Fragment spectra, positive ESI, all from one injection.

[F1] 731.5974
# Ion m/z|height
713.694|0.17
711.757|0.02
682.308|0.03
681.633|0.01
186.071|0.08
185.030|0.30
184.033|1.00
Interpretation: Ion formula probably C41H82N2O6P+. The selected precursor is its M+2 isotope peak. Elutes at 1115 s.

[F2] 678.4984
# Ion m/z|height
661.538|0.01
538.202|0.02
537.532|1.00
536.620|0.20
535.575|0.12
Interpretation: Ion formula probably C36H71NO8P+. The selected precursor is its M+2 isotope peak. Elutes at 1084 s.

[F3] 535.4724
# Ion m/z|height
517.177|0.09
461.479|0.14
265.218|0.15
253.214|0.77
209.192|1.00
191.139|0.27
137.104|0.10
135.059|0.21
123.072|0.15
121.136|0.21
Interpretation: Composition C34H63O4+; not identified further. A better scan would help confirm this. Elutes at 1081 s.

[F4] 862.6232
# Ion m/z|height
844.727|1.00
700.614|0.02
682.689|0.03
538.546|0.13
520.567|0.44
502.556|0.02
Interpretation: Ion formula probably C46H88NO13+. A better scan would help confirm this. Some main peaks are unassigned, so the spectrum may be mixed. Elutes at 1098 s.

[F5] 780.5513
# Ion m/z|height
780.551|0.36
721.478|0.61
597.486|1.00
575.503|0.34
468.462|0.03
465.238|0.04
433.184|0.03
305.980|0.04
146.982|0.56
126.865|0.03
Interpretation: Losses from the precursor: C3H9N to 721.478. Ion C42H80NNaO8P+, likely [M+Na]+ of C42H80NO8P; structure open. Class: Glycerophospholipids. Estimated probability 0.83. Elutes at 1133 s.

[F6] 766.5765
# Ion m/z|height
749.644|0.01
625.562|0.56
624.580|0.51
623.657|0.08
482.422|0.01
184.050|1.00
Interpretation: Ion formula probably C44H81NO7P+. Elutes at 1123 s.

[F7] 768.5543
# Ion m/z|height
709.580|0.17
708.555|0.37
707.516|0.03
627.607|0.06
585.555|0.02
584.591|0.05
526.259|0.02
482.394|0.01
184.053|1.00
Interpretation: Ion formula probably C43H79NO8P+. Elutes at 1068 s.

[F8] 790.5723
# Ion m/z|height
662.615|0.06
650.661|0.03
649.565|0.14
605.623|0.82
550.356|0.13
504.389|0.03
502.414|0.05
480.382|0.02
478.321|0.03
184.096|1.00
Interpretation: Ion formula probably C46H81NO7P+. A better scan would help confirm this. Elutes at 1149 s.

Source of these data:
Organism: Homo sapiens
Instrument: LTQ Velos ETD
Study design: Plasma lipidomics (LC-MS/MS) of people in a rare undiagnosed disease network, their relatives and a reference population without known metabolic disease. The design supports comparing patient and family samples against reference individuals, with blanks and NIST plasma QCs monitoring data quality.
This injection: method: LC-MS/MS lipidomics positive mode; clinical group: reference population, no known metabolic disease; material: blood plasma
Project: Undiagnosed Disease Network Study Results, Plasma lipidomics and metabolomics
